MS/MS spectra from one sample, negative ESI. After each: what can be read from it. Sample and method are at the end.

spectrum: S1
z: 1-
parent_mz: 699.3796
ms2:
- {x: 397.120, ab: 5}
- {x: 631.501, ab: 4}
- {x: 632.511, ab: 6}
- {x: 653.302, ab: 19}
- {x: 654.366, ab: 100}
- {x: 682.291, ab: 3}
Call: Ranked ion formulas (unconfirmed): C43H50F3N2O3-, score 0.80. If right, neutral C43H51F3N2O3, [M-H]-. Retention 80.6 min. Energy setting: 35.

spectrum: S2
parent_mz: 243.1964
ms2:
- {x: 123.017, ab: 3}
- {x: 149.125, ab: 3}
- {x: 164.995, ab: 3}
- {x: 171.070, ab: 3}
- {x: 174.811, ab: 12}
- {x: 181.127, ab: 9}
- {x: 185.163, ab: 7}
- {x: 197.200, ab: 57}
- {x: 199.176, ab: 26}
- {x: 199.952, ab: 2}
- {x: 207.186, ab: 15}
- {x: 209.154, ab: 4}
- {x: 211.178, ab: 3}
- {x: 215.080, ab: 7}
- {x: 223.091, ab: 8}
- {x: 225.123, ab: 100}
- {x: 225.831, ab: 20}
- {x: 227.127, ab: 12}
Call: Tentative composition C14H27O3-. Some main peaks are unassigned, so the spectrum may be mixed. Retention 81.6 min. Energy setting: 35.

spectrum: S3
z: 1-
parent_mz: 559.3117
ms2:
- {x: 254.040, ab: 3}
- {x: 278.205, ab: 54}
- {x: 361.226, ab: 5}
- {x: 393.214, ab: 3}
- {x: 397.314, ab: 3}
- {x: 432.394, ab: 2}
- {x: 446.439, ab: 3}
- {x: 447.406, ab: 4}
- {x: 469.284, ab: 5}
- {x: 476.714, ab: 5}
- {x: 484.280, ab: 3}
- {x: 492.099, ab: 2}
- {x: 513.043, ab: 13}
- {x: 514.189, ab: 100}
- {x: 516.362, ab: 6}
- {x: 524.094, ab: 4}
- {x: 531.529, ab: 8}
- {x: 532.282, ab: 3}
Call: Tentative composition C28H47O11-. This scan alone may not settle the call. Some main peaks are unassigned, so the spectrum may be mixed. Retention 81.5 min. Energy setting: 35.

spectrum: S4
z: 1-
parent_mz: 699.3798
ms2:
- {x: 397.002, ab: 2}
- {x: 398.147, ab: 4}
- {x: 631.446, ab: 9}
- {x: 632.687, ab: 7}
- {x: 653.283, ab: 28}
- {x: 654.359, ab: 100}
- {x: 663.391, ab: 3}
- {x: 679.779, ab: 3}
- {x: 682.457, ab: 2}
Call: Ranked ion formulas (unconfirmed): C45H51N2O5-, score 0.11. Precursor loses CH3NO to 654.359. Retention 80.6 min. Energy setting: 35.

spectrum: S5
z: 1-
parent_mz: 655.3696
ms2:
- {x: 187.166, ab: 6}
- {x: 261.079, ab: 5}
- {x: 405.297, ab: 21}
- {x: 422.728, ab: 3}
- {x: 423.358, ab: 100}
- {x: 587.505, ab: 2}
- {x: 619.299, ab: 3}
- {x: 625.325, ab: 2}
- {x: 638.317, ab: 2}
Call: Tentative composition C34H55O12-. This scan alone may not settle the call. Some main peaks are unassigned, so the spectrum may be mixed. Retention 82.0 min. Energy setting: 35.

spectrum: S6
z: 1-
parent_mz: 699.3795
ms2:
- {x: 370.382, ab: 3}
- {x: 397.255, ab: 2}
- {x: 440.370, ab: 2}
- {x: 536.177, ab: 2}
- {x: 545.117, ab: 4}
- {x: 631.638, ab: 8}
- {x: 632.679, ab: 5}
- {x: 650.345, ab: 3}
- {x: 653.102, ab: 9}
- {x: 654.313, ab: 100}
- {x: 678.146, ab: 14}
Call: Ranked ion formulas (unconfirmed): C43H53F2N2O2S-, score 0.14. Retention 80.5 min. Energy setting: 35.

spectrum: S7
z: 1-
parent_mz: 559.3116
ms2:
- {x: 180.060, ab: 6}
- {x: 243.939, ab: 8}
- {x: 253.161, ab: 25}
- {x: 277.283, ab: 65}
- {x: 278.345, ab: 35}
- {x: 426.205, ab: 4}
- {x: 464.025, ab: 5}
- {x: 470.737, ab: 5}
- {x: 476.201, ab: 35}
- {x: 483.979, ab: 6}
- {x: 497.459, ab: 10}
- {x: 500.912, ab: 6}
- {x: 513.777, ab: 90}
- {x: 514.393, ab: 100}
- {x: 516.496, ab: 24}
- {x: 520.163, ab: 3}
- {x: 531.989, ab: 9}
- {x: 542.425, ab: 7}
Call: Tentative composition C28H47O11-. This scan alone may not settle the call. Some main peaks are unassigned, so the spectrum may be mixed. Retention 81.5 min. Energy setting: 35.

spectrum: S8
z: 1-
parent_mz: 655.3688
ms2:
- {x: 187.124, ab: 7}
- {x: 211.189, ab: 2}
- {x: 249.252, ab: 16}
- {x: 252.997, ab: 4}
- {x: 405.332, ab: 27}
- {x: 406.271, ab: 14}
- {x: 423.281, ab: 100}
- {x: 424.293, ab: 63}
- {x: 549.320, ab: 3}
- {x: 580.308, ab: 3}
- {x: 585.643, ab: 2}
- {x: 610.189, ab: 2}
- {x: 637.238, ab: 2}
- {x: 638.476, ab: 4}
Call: Tentative composition C34H55O12-. This scan alone may not settle the call. Retention 82.1 min. Energy setting: 35.

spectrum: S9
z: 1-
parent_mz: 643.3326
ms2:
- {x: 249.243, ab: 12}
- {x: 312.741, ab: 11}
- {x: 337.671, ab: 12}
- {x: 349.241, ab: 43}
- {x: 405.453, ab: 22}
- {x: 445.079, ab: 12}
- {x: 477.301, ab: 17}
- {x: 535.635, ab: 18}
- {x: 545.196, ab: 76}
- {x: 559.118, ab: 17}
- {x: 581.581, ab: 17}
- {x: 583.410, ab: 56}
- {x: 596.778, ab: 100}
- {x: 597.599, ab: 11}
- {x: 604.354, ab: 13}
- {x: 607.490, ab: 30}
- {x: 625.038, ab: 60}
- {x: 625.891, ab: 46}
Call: Tentative composition C32H51O13-. Some main peaks are unassigned, so the spectrum may be mixed. Retention 81.3 min. Energy setting: 35.

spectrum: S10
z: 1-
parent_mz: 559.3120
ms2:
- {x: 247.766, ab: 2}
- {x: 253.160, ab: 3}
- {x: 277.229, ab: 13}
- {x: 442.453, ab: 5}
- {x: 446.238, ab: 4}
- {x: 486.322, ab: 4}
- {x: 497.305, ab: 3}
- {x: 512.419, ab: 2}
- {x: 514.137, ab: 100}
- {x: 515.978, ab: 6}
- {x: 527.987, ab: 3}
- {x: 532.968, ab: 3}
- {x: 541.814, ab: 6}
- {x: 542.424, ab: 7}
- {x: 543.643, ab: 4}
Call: Tentative composition C28H47O11-. This scan alone may not settle the call. Some main peaks are unassigned, so the spectrum may be mixed. Retention 81.5 min. Energy setting: 35.

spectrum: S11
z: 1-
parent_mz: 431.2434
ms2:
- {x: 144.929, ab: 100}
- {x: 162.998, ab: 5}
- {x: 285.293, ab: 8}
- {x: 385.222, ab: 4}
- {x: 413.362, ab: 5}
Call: Ion formula C25H35O6-; adduct and structure open. This scan alone may not settle the call. Some main peaks are unassigned, so the spectrum may be mixed. Retention 82.1 min. Energy setting: 35.

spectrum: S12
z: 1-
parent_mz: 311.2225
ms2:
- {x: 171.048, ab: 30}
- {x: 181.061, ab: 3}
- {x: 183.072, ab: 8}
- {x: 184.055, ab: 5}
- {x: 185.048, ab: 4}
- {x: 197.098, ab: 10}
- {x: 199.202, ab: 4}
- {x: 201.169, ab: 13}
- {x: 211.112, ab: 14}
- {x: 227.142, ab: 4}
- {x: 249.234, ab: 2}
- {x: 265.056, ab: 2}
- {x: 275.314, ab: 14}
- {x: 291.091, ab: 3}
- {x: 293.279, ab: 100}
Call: Tentative composition C18H31O4-. Some main peaks are unassigned, so the spectrum may be mixed. Retention 80.6 min. Energy setting: 35.

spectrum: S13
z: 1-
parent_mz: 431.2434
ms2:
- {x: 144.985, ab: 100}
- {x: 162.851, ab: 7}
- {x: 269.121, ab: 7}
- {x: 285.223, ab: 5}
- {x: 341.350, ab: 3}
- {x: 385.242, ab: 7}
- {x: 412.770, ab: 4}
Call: Ion formula C25H35O6-; adduct and structure open. This scan alone may not settle the call. Some main peaks are unassigned, so the spectrum may be mixed. Retention 82.0 min. Energy setting: 35.

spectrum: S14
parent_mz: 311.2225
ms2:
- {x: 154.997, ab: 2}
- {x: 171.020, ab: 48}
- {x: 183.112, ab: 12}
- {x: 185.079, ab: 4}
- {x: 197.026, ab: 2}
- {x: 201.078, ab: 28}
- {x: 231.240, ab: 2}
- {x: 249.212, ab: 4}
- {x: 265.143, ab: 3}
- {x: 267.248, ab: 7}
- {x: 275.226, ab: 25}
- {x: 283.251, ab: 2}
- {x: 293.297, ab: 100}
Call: Tentative composition C18H31O4-. Some main peaks are unassigned, so the spectrum may be mixed. Retention 80.9 min. Energy setting: 35.

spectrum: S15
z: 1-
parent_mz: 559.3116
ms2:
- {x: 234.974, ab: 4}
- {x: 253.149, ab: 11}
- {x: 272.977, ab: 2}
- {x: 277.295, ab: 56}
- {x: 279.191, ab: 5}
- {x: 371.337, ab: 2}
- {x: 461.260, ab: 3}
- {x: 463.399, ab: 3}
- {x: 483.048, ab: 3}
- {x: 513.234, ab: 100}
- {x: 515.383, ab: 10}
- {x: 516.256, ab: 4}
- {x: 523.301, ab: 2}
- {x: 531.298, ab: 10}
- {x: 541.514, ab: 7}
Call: Tentative composition C28H47O11-. This scan alone may not settle the call. Some main peaks are unassigned, so the spectrum may be mixed. Retention 81.4 min. Energy setting: 35.

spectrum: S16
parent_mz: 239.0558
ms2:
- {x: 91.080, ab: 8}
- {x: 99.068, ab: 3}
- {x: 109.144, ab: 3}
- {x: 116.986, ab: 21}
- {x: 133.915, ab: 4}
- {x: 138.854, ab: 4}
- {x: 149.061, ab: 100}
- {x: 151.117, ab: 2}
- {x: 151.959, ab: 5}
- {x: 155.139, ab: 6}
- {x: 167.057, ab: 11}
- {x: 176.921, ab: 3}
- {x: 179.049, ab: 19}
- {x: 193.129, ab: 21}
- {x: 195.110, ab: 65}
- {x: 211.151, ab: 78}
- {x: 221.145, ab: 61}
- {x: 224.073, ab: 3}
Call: Tentative composition C11H11O6-. Some main peaks are unassigned, so the spectrum may be mixed. Retention 81.4 min. Energy setting: 35.

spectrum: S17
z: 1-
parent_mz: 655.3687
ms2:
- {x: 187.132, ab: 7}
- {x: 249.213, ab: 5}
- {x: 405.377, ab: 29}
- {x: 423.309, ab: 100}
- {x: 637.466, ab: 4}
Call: Tentative composition C34H55O12-. This scan alone may not settle the call. Retention 82.0 min. Energy setting: 35.

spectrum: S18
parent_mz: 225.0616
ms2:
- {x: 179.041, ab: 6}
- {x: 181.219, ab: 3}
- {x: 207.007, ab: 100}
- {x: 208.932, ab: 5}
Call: Ion formula C7H13O8-; adduct and structure open. This scan alone may not settle the call. Some main peaks are unassigned, so the spectrum may be mixed. Retention 81.5 min. Energy setting: 35.

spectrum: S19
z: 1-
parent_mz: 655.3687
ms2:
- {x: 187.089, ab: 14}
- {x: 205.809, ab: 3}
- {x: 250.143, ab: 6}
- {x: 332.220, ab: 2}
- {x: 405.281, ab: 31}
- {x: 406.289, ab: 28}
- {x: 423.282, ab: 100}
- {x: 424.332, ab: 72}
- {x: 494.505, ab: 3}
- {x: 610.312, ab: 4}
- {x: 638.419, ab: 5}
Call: Tentative composition C34H55O12-. This scan alone may not settle the call. Retention 82.0 min. Energy setting: 35.

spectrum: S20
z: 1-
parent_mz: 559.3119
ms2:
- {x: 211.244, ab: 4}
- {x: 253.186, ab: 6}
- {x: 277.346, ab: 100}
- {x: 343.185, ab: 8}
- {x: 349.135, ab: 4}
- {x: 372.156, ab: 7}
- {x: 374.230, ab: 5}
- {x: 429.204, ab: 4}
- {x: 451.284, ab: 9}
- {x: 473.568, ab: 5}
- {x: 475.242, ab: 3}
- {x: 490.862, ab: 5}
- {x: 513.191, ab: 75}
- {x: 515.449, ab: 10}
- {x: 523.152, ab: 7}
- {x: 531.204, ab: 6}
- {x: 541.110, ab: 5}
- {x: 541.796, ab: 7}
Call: Tentative composition C28H47O11-. This scan alone may not settle the call. Some main peaks are unassigned, so the spectrum may be mixed. Retention 81.4 min. Energy setting: 35.

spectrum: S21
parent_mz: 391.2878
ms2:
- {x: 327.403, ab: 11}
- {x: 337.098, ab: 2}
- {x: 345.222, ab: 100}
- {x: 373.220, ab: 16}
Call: Ranked ion formulas (unconfirmed): C25H35N4-, score 0.14. Retention 81.1 min. Energy setting: 35.

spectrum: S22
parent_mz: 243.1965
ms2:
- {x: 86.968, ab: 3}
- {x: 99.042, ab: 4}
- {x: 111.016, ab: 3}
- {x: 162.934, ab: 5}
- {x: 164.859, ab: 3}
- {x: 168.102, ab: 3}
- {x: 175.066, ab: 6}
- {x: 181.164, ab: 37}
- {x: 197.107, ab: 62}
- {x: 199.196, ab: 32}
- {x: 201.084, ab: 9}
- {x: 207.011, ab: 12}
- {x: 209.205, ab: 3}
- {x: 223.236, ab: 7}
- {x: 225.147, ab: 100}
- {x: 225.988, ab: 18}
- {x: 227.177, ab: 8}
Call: Tentative composition C14H27O3-. Some main peaks are unassigned, so the spectrum may be mixed. Retention 81.5 min. Energy setting: 35.

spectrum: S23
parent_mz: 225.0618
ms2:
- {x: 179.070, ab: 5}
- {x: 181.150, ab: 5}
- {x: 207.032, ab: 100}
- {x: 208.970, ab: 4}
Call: Ion formula C7H13O8-; adduct and structure open. This scan alone may not settle the call. Some main peaks are unassigned, so the spectrum may be mixed. Retention 81.5 min. Energy setting: 35.

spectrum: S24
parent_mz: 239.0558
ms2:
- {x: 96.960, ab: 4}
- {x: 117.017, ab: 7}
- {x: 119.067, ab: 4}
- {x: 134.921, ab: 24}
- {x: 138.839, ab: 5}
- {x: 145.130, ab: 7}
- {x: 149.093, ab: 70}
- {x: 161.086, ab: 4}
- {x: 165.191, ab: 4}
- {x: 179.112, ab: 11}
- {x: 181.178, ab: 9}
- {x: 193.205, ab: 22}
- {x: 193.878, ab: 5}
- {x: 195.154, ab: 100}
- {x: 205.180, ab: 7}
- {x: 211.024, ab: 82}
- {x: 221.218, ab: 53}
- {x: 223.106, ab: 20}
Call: Tentative composition C11H11O6-. This scan alone may not settle the call. Some main peaks are unassigned, so the spectrum may be mixed. Retention 81.3 min. Energy setting: 35.

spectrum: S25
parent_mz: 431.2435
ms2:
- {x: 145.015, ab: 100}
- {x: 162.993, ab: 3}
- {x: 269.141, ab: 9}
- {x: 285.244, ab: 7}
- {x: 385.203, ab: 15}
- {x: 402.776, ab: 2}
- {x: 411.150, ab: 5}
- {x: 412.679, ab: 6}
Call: Ion formula C25H35O6-; adduct and structure open. This scan alone may not settle the call. Estimated probability 0.97. Retention 82.0 min. Energy setting: 35.
Assigned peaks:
145.015 C5H5O5-
385.203 C23H29O5- (loss of C2H6O)

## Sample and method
Listed for the study as a whole: Petroselinum crispum, blank sample
Acquired on: LTQ-FT (Thermo Fisher Scientific)
Sample metadata: organism: Petroselinum crispum; cultivar: Paramount; tissue: shoot
Dataset: LC-MS analysis of parsley
Repository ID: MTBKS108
